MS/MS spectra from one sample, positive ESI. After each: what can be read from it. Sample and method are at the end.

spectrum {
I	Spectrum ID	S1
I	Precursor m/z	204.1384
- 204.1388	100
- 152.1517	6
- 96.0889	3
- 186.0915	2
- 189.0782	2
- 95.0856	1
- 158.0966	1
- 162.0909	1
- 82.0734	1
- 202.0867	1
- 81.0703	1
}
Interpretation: Ion formula C13H18NO+; adduct and structure open. Another ion of the same compound would help confirm this. Retention time: 4.0 min.

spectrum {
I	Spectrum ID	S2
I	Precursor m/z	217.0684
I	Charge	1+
- 217.0679	100 C13H13OS+ precursor
- 200.0655	65 C13H12S+•
- 199.0577	26 C13H11S+ loss of H2O
- 184.0341	15 C12H8S+•
- 166.0777	8 C13H10+•
- 155.0856	5 C12H11+ loss of CH2OS
- 173.0421	4 C11H9S+ loss of C2H4O
- 176.1072	3
- 185.0420	3 C12H9S+ loss of CH4O
- 167.0855	2
}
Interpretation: Likely formula C13H12OS ([M+H]+, ion C13H13OS+). Retention time: 4.0 min.
Structure candidates for C13H12OS [M+H]+, most likely first: 1-methylsulfinyl-4-phenylbenzene, CS(=O)c1ccc(-c2ccccc2)cc1, p=0.08 | 1-methylsulfinyl-2-phenylbenzene, CS(=O)c1ccccc1-c1ccccc1, p=0.06 | other, p=0.86

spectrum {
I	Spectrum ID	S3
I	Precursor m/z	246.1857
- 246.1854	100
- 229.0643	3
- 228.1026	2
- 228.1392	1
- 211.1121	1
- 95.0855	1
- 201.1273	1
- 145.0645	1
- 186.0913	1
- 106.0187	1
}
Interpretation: Ion formula C16H24NO+; adduct and structure open. A better scan would help confirm this. Retention time: 4.0 min.

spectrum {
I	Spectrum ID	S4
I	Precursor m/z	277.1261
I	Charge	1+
- 277.1251	100 C16H21O2S+ precursor
- 227.1432	22 C16H19O+ loss of H2OS
- 201.1276	16 C14H17O+ loss of C2H4OS
- 159.0805	12 C11H11O+
- 145.0649	8 C10H9O+
- 187.1121	7 C13H15O+ loss of C3H6OS
- 215.1432	7 C15H19O+ loss of CH2OS
- 171.0804	6 C12H11O+
- 173.0963	6 C12H13O+
- 185.0960	6 C13H13O+ loss of C3H8OS
- 77.0059	5 C2H5OS+
- 157.0648	3 C11H9O+
- 121.0645	3 C8H9O+
- 147.0801	3 C10H11O+
- 133.0646	2 C9H9O+
- 199.1111	2 C14H15O+ loss of C2H6OS
- 225.1269	2 C16H17O+ loss of H4OS
- 259.1128	2
- 81.0699	2 C6H9+
- 62.9904	2 CH3OS+
- 107.0489	2 C7H7O+
- 95.0855	1 C7H11+
- 69.0701	1 C5H9+
- 249.0912	1
- 183.0799	1 C13H11O+ loss of C3H10OS
- 58.9952	1 C2H3S+
- 235.0782	1 C13H15O2S+ loss of C3H6
- 161.0945	1
}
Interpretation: Ion formula probably C16H21O2S+. Retention time: 4.0 min.

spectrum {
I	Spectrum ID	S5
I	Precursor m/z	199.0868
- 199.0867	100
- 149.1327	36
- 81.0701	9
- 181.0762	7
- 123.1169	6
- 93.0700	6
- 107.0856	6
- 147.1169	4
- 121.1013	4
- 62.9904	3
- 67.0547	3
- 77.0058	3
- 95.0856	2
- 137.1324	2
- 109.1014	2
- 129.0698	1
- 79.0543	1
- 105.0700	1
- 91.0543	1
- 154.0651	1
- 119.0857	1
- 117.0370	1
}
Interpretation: Ion formula probably C12H11N2O+. Retention time: 4.0 min.

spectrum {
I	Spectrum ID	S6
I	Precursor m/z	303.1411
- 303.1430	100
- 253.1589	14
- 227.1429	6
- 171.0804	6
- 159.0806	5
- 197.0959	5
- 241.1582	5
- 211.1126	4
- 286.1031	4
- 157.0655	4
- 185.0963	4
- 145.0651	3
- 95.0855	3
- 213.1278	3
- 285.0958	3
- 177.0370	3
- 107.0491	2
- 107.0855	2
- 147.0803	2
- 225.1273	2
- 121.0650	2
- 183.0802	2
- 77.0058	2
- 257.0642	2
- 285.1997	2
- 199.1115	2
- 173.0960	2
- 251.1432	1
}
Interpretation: Likely calcium adduct ion: CaC12H27N2O2S+. Retention time: 4.0 min.

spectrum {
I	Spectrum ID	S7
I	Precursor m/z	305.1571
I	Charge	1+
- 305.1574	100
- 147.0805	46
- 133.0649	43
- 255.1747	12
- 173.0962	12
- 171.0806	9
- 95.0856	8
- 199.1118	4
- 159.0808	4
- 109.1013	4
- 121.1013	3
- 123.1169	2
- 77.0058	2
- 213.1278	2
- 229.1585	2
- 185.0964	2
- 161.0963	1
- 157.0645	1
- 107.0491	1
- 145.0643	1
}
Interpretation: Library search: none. Ranked ion formulas (unconfirmed): C18H25O2S+, score 0.86; C12H26NaO7+, score 0.08. Assuming C18H25O2S+: assigned ions: 255.1747 C18H23O+, 229.1585 C16H21O+, 213.1278 C15H17O+, 199.1118 C14H15O+, 173.0962 C12H13O+, 171.0806 C12H11O+, 159.0808 C11H11O+, 147.0805 C10H11O+, 133.0649 C9H9O+, 123.1169 C9H15+, 121.1013 C9H13+, 109.1013 C8H13+, 95.0856 C7H11+, 77.0058 C2H5OS+. Retention time: 4.1 min.

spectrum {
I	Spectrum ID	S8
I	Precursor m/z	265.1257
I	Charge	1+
- 265.1260	100 C15H21O2S+ precursor
- 215.1432	28 C15H19O+ loss of H2OS
- 173.0964	17 C12H13O+ loss of C3H8OS
- 175.1121	16 C12H15O+ loss of C3H6OS
- 224.1164	15
- 121.0648	15 C8H9O+
- 189.1278	15 C13H17O+ loss of C2H4OS
- 107.0492	14 C7H7O+
- 159.0807	14 C11H11O+
- 147.0805	11 C10H11O+
- 161.0957	8 C11H13O+
- 133.0652	7 C9H9O+
- 145.0646	6 C10H9O+
- 223.1132	5
- 95.0857	5 C7H11+
- 191.0529	5 C11H11OS+ loss of C4H10O
- 151.0214	5 C8H7OS+
- 187.1118	5 C13H15O+ loss of C2H6OS
- 177.0373	4 C10H9OS+ loss of C5H12O
- 77.0060	4 C2H5OS+
- 146.0725	4 C10H10O+•
- 203.1437	4 C14H19O+ loss of CH2OS
- 250.1001	4
- 247.1146	4 C15H19OS+ loss of H2O
- 213.1279	3 C15H17O+ loss of H4OS
- 237.0918	2
- 195.0478	2 C10H11O2S+ loss of C5H10
- 81.0703	2 C6H9+
}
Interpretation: Ion formula probably C15H21O2S+. Retention time: 4.1 min.

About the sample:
Source given for the study: environmental samples
Mass spectrometer: Q Exactive
Method: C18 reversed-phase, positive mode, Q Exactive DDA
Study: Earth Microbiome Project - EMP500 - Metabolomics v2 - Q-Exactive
